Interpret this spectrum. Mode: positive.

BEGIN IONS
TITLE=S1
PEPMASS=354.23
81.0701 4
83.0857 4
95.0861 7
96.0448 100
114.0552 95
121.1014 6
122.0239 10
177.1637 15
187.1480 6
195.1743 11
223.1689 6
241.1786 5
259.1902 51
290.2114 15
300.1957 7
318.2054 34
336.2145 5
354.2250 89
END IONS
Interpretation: Low-mass fragments fit 121.1014 C9H13+, 114.0552 C5H8NO2+, 96.0448 C5H6NO+, 95.0861 C7H11+. It comes off at 5.8 min.

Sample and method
Organism or sample type: Homo sapiens
Mass spectrometer: Q Exactive
Material: feces
Method: Q Exactive
Project: AMG SeedGrant
Keywords: fecal, American gut, uk gut
